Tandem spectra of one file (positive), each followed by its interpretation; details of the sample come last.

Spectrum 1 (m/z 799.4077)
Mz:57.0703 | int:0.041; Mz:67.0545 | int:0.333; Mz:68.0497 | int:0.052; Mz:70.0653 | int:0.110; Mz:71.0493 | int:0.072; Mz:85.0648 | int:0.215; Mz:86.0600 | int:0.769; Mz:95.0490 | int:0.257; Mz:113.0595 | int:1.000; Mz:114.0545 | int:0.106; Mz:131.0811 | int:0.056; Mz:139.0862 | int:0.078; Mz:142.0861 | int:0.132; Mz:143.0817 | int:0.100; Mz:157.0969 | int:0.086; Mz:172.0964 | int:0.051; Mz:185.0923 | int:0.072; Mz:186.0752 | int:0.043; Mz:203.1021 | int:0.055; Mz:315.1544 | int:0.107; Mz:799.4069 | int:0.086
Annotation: By mass alone: 172.0964 C8H14NO3+, 157.0969 C7H13N2O2+, 143.0817 C6H11N2O2+, 142.0861 C7H12NO2+, 139.0862 C7H11N2O+, 131.0811 C5H11N2O2+, 114.0545 C5H8NO2+, 113.0595 C6H9O2+, 95.0490 C6H7O+, 86.0600 C4H8NO+, 85.0648 C5H9O+, 71.0493 C4H7O+, 70.0653 C4H8N+, 68.0497 C4H6N+, 67.0545 C5H7+. RT = 165 s

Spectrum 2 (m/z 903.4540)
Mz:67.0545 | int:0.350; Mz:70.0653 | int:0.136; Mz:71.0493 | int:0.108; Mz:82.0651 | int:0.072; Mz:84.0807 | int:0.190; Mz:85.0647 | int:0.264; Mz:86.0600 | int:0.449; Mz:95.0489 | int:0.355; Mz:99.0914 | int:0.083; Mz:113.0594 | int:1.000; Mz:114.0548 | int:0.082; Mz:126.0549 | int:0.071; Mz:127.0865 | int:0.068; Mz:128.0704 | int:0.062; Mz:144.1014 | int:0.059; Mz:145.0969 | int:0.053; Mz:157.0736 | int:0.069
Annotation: By mass alone: 145.0969 C6H13N2O2+, 144.1014 C7H14NO2+, 128.0704 C6H10NO2+, 127.0865 C6H11N2O+, 126.0549 C6H8NO2+, 114.0548 C5H8NO2+, 113.0594 C6H9O2+, 99.0914 C5H11N2+, 95.0489 C6H7O+, 86.0600 C4H8NO+, 85.0647 C5H9O+, 84.0807 C5H10N+, 82.0651 C5H8N+, 71.0493 C4H7O+, 70.0653 C4H8N+, 67.0545 C5H7+. Often a marker: 84.0807 (lysine or pipecolate immonium); isomers are possible. RT = 167 s

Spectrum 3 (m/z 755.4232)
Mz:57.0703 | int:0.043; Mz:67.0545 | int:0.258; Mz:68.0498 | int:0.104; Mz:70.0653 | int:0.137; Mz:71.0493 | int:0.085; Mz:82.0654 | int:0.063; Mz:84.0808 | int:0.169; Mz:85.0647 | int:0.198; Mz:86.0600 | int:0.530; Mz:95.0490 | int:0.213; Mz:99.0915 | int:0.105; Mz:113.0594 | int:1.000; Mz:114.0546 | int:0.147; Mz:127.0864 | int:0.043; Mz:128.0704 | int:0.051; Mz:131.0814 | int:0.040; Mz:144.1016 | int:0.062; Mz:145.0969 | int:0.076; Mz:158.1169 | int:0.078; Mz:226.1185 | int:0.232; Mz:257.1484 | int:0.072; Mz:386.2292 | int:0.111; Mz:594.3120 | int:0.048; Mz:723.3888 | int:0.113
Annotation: By mass alone: 158.1169 C8H16NO2+, 145.0969 C6H13N2O2+, 144.1016 C7H14NO2+, 128.0704 C6H10NO2+, 114.0546 C5H8NO2+, 113.0594 C6H9O2+, 99.0915 C5H11N2+, 95.0490 C6H7O+, 86.0600 C4H8NO+, 85.0647 C5H9O+, 84.0808 C5H10N+, 82.0654 C5H8N+, 71.0493 C4H7O+, 70.0653 C4H8N+, 68.0498 C4H6N+, 67.0545 C5H7+. Often a marker: 84.0808 (lysine or pipecolate immonium); isomers are possible. RT = 170 s

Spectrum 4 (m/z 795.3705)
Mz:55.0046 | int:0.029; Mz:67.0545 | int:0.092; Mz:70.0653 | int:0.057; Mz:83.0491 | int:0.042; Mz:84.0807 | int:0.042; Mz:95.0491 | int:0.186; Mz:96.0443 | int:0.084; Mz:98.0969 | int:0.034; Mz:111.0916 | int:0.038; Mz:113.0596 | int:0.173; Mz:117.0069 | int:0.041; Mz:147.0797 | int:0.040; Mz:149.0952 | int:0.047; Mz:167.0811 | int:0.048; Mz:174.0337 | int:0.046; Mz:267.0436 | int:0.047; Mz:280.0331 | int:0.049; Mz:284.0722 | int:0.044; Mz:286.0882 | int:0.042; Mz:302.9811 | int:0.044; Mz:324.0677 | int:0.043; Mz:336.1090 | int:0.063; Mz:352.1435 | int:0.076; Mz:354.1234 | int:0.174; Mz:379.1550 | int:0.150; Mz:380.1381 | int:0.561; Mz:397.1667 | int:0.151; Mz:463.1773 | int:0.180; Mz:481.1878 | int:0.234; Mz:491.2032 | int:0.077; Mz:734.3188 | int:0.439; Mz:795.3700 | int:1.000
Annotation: By mass alone: 167.0811 C8H11N2O2+, 147.0797 C10H11O+, 113.0596 C6H9O2+, 111.0916 C6H11N2+, 96.0443 C5H6NO+, 95.0491 C6H7O+, 84.0807 C5H10N+, 83.0491 C5H7O+, 70.0653 C4H8N+, 67.0545 C5H7+. RT = 158 s

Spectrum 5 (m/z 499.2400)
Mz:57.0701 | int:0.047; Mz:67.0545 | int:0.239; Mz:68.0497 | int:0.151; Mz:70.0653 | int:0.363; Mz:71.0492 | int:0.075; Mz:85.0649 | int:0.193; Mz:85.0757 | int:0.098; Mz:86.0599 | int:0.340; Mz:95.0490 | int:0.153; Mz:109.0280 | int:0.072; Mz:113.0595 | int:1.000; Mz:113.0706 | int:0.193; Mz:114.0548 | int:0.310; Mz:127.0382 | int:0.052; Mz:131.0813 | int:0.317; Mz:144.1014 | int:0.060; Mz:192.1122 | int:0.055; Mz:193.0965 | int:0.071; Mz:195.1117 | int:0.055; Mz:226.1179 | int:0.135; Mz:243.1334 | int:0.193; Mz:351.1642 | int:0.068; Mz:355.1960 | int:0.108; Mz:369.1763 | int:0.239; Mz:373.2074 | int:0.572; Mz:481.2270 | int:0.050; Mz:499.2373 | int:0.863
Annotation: Ion C22H35N4O9+, likely [M+H]+ of C22H34N4O9; structure open. Likely class: Carboxylic acids and derivatives. Estimated probability 0.87. RT = 161 s.
Peak assignments: m/z 57.0701 C4H9+; m/z 67.0545 C5H7+; m/z 68.0497 C4H6N+; m/z 70.0653 C4H8N+; m/z 71.0492 C4H7O+; m/z 85.0649 C5H9O+; m/z 85.0757 C4H9N2+; m/z 86.0599 C4H8NO+; m/z 95.0490 C6H7O+; m/z 109.0280 C6H5O2+; m/z 113.0595 C6H9O2+; m/z 113.0706 C5H9N2O+; m/z 114.0548 C5H8NO2+; m/z 127.0382 C6H7O3+; m/z 131.0813 C5H11N2O2+; m/z 144.1014 C7H14NO2+; m/z 192.1122 C10H14N3O+; m/z 193.0965 C10H13N2O2+; m/z 195.1117 C10H15N2O2+; m/z 226.1179 C10H16N3O3+; m/z 243.1334 C11H19N2O4+; m/z 351.1642 C15H27O9+ (loss of C7H8N4); m/z 369.1763 C16H25N4O6+ (loss of C6H10O3); m/z 373.2074 C16H29N4O6+ (loss of C6H6O3); m/z 481.2270 C22H33N4O8+ (loss of H2O); m/z 499.2373 C22H35N4O9+ (precursor)

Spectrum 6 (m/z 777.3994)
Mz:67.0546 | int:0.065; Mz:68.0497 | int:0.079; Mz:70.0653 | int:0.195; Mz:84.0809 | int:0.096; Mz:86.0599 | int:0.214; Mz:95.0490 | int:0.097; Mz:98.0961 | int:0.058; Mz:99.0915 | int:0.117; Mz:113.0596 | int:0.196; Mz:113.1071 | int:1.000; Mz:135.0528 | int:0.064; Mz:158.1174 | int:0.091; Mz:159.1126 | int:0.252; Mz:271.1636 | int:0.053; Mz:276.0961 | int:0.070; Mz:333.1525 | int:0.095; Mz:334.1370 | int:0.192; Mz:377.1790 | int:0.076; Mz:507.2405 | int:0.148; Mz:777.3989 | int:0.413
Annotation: By mass alone: 159.1126 C7H15N2O2+, 158.1174 C8H16NO2+, 113.1071 C6H13N2+, 113.0596 C6H9O2+, 99.0915 C5H11N2+, 98.0961 C6H12N+, 95.0490 C6H7O+, 86.0599 C4H8NO+, 84.0809 C5H10N+, 70.0653 C4H8N+, 68.0497 C4H6N+, 67.0546 C5H7+. Often a marker: 70.0653 (proline immonium); isomers are possible. RT = 163 s

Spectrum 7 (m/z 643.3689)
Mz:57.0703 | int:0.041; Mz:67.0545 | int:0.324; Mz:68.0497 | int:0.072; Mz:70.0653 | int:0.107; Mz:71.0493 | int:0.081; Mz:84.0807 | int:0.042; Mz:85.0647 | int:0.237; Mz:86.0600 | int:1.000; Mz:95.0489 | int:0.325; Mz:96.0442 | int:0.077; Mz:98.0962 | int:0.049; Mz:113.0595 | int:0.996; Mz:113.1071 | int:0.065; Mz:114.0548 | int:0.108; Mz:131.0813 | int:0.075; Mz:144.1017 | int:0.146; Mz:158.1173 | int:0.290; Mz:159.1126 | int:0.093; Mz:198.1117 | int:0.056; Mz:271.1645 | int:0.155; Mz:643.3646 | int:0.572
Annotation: By mass alone: 159.1126 C7H15N2O2+, 158.1173 C8H16NO2+, 144.1017 C7H14NO2+, 131.0813 C5H11N2O2+, 114.0548 C5H8NO2+, 113.1071 C6H13N2+, 113.0595 C6H9O2+, 96.0442 C5H6NO+, 95.0489 C6H7O+, 86.0600 C4H8NO+, 85.0647 C5H9O+, 71.0493 C4H7O+, 70.0653 C4H8N+, 68.0497 C4H6N+, 67.0545 C5H7+. Formula candidates: C34H51N4O8+ (score 0.41, explains 100%). RT = 160 s

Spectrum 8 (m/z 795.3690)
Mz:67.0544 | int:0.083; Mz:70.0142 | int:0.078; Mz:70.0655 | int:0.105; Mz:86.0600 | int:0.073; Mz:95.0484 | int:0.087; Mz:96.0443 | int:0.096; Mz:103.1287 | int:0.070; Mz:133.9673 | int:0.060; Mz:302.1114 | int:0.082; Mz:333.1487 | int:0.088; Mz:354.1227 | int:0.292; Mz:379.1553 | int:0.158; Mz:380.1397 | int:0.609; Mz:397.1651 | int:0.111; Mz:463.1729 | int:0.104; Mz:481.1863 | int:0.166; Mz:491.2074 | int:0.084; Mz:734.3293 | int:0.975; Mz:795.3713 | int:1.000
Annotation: By mass alone: 96.0443 C5H6NO+, 86.0600 C4H8NO+, 70.0655 C4H8N+, 67.0544 C5H7+. RT = 170 s

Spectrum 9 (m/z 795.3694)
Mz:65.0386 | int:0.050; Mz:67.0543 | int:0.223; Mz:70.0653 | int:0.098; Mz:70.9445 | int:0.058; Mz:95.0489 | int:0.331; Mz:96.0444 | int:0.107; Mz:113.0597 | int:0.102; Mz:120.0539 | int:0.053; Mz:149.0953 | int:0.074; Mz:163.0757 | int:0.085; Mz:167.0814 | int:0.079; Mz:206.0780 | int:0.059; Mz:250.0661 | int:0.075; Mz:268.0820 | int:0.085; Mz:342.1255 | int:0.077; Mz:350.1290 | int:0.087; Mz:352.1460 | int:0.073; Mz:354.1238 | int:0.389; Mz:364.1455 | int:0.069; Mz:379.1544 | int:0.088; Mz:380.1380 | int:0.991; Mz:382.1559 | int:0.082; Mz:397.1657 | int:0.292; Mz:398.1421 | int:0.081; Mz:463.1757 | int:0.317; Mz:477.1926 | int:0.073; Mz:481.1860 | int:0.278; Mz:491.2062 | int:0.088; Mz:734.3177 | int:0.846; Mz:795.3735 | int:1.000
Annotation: By mass alone: 167.0814 C8H11N2O2+, 149.0953 C10H13O+, 113.0597 C6H9O2+, 96.0444 C5H6NO+, 95.0489 C6H7O+, 70.0653 C4H8N+, 67.0543 C5H7+, 65.0386 C5H5+. RT = 166 s

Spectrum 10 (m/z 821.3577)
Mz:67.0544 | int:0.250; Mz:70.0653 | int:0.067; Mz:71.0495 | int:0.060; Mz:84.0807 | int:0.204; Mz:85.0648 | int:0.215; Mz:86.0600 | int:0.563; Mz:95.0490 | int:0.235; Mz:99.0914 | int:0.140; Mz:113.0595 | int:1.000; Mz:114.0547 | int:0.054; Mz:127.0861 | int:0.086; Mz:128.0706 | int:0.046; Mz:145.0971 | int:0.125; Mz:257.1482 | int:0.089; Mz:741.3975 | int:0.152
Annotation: Ion formula probably C34H57N6O15S+. Estimated probability 0.67. RT = 159 s.
Peak assignments: m/z 67.0544 C5H7+; m/z 70.0653 C4H8N+; m/z 71.0495 C4H7O+; m/z 84.0807 C5H10N+; m/z 85.0648 C5H9O+; m/z 86.0600 C4H8NO+; m/z 95.0490 C6H7O+; m/z 99.0914 C5H11N2+; m/z 113.0595 C6H9O2+; m/z 114.0547 C5H8NO2+; m/z 127.0861 C6H11N2O+; m/z 128.0706 C6H10NO2+; m/z 145.0971 C6H13N2O2+; m/z 257.1482 C12H21N2O4+

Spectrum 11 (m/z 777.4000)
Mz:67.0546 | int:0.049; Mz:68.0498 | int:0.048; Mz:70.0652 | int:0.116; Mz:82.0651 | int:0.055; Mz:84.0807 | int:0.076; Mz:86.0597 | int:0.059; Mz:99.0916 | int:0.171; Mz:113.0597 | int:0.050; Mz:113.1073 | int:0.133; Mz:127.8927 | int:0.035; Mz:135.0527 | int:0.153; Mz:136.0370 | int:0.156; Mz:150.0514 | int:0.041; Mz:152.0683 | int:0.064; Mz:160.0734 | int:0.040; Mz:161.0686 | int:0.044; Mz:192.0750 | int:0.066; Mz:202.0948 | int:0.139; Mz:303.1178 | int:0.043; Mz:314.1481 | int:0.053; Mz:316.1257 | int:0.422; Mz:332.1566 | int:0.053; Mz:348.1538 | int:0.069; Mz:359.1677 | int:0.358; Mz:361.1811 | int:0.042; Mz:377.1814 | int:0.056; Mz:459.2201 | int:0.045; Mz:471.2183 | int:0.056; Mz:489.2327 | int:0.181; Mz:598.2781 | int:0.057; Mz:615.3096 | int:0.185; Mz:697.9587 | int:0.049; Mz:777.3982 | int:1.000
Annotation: By mass alone: 113.1073 C6H13N2+, 113.0597 C6H9O2+, 99.0916 C5H11N2+, 86.0597 C4H8NO+, 84.0807 C5H10N+, 82.0651 C5H8N+, 70.0652 C4H8N+, 68.0498 C4H6N+, 67.0546 C5H7+. Often a marker: 84.0807 (lysine or pipecolate immonium), 70.0652 (proline immonium); isomers are possible. RT = 169 s

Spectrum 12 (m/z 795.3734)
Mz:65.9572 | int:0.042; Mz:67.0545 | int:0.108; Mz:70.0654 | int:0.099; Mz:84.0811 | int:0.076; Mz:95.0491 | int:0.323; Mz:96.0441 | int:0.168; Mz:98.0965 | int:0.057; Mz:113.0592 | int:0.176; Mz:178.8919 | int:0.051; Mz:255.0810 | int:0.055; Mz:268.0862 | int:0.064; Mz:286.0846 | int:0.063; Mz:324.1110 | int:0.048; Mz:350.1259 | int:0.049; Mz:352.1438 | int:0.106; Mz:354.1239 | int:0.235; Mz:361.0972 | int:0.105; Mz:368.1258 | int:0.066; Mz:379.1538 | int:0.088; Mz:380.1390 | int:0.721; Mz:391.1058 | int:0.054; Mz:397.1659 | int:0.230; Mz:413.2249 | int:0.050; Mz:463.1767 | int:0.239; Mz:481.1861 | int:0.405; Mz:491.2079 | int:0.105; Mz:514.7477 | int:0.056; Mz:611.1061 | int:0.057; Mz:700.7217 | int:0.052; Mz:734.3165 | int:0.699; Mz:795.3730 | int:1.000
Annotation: Ion formula probably C34H56N6NaO14+. Another ion of the same compound would help confirm this. Estimated probability 0.83. RT = 160 s.
Peak assignments: m/z 67.0545 C5H7+; m/z 70.0654 C4H8N+; m/z 84.0811 C5H10N+; m/z 95.0491 C6H7O+; m/z 96.0441 C5H6NO+; m/z 98.0965 C6H12N+; m/z 113.0592 C6H9O2+; m/z 481.1861 C14H30N6NaO11+; m/z 795.3730 C34H56N6NaO14+ (precursor)

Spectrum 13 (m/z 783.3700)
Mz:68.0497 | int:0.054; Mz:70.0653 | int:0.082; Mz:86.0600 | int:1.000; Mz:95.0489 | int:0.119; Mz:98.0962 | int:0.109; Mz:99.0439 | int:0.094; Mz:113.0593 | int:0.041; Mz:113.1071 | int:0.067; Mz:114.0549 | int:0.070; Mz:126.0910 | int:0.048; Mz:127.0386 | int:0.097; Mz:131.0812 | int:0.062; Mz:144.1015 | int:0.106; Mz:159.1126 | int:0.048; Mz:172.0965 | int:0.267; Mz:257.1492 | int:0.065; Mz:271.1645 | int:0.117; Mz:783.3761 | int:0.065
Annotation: By mass alone: 172.0965 C8H14NO3+, 144.1015 C7H14NO2+, 131.0812 C5H11N2O2+, 127.0386 C6H7O3+, 114.0549 C5H8NO2+, 113.1071 C6H13N2+, 99.0439 C5H7O2+, 98.0962 C6H12N+, 95.0489 C6H7O+, 86.0600 C4H8NO+, 70.0653 C4H8N+, 68.0497 C4H6N+. RT = 164 s

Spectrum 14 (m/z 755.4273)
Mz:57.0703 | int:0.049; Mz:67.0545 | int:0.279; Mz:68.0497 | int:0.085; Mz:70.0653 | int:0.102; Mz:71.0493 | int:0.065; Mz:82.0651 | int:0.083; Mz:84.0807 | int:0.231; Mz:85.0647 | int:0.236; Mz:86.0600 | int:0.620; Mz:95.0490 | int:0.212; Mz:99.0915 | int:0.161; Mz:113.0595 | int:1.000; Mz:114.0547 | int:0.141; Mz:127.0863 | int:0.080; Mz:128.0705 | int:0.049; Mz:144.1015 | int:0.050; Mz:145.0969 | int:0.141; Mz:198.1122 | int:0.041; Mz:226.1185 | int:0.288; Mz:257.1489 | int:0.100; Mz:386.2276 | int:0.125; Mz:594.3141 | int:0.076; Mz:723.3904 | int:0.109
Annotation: By mass alone: 145.0969 C6H13N2O2+, 127.0863 C6H11N2O+, 114.0547 C5H8NO2+, 113.0595 C6H9O2+, 99.0915 C5H11N2+, 95.0490 C6H7O+, 86.0600 C4H8NO+, 85.0647 C5H9O+, 84.0807 C5H10N+, 82.0651 C5H8N+, 71.0493 C4H7O+, 70.0653 C4H8N+, 68.0497 C4H6N+, 67.0545 C5H7+. Often a marker: 84.0807 (lysine or pipecolate immonium); isomers are possible. RT = 168 s

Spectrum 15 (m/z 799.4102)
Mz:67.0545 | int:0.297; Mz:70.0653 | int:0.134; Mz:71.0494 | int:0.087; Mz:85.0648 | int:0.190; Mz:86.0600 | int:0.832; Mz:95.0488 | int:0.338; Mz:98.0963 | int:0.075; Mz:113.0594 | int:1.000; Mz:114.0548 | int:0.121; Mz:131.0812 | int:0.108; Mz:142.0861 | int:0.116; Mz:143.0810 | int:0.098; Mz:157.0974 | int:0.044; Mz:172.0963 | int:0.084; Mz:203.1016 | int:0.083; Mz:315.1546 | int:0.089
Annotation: By mass alone: 172.0963 C8H14NO3+, 143.0810 C6H11N2O2+, 142.0861 C7H12NO2+, 131.0812 C5H11N2O2+, 114.0548 C5H8NO2+, 113.0594 C6H9O2+, 98.0963 C6H12N+, 95.0488 C6H7O+, 86.0600 C4H8NO+, 85.0648 C5H9O+, 71.0494 C4H7O+, 70.0653 C4H8N+, 67.0545 C5H7+. RT = 166 s

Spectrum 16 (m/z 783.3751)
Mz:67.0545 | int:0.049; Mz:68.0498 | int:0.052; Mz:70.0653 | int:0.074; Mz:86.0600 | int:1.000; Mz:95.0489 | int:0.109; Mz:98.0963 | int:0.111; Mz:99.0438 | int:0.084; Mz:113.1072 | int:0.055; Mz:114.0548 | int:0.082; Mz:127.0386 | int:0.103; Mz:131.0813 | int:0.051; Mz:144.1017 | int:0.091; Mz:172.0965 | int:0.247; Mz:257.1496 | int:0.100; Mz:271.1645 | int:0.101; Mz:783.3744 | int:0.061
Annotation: Ion formula probably C35H55N6O14+. Estimated probability 0.69. RT = 168 s.
Peak assignments: m/z 67.0545 C5H7+; m/z 68.0498 C4H6N+; m/z 70.0653 C4H8N+; m/z 86.0600 C4H8NO+; m/z 95.0489 C6H7O+; m/z 98.0963 C6H12N+; m/z 99.0438 C5H7O2+; m/z 113.1072 C6H13N2+; m/z 114.0548 C5H8NO2+; m/z 127.0386 C6H7O3+; m/z 131.0813 C5H11N2O2+; m/z 144.1017 C7H14NO2+; m/z 172.0965 C8H14NO3+; m/z 271.1645 C13H23N2O4+; m/z 783.3744 C35H55N6O14+ (precursor)

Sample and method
Listed for the study as a whole: Phaeomoniella chlamydospora, Phaeoacremonium aleophilum, Eutypa lata
Instrument: Q Exactive
Sample: material: fungal culture extract
Study: Fungal Siderophores
Tags: Wine, Fungus, Siderophore
Repository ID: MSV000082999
